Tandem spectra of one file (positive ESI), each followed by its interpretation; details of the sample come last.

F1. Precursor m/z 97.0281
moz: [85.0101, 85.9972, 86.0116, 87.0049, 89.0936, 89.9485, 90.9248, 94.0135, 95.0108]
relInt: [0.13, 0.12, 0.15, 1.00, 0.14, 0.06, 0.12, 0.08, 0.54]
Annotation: Ion formula probably C5H5O2+. This scan alone may not settle the call. Much of the strong signal is not assigned to this ion. Eluted at 12.5 min.

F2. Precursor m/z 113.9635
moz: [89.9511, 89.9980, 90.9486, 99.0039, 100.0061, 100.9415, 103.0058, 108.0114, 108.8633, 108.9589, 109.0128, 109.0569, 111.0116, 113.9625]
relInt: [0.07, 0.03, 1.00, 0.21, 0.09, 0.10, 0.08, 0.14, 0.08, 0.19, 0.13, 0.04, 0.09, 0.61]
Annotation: Likely inorganic or metal-containing ion. Eluted at 12.3 min.

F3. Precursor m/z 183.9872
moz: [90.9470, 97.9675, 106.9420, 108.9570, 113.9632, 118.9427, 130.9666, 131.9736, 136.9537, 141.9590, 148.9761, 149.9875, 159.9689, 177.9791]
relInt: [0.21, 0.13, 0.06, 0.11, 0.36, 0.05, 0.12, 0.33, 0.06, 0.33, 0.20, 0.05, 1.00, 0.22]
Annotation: Likely inorganic or metal-containing ion. Eluted at 12.6 min.

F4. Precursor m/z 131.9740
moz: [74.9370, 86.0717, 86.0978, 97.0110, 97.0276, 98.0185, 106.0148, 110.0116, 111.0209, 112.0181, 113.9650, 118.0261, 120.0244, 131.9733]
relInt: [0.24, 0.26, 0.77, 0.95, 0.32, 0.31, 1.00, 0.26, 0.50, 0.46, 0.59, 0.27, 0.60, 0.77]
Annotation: No formula scored well. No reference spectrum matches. Eluted at 12.3 min.

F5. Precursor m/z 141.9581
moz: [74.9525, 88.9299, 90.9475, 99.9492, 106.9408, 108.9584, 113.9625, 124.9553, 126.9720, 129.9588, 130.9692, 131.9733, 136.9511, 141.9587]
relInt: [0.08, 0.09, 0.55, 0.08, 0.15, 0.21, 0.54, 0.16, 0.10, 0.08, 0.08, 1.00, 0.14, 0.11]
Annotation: Likely inorganic or metal-containing ion. Eluted at 12.6 min.

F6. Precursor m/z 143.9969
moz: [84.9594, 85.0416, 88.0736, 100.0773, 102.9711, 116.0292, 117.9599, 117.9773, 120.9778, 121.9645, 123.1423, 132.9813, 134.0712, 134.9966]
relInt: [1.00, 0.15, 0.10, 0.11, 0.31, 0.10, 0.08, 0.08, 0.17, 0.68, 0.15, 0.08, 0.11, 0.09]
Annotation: Likely inorganic or metal-containing ion. Eluted at 12.4 min.

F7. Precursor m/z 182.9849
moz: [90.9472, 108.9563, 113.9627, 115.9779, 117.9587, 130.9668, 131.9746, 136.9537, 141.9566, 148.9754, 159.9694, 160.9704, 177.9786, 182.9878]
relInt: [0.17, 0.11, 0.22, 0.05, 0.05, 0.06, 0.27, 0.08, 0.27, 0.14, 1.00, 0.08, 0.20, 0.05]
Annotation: Likely inorganic or metal-containing ion. Eluted at 12.6 min.

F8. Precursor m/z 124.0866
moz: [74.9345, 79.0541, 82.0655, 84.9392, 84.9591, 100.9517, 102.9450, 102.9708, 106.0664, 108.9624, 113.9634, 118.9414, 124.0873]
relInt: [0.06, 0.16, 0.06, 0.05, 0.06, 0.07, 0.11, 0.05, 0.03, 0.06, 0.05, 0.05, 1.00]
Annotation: Ion formula probably C6H10N3+. This scan alone may not settle the call. Eluted at 12.3 min.

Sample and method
Acquired on: maXis 4G
Sample metadata: run type: blank
Dataset: AMG Bloom Attack
Keywords: bacteria, cultures, bloom
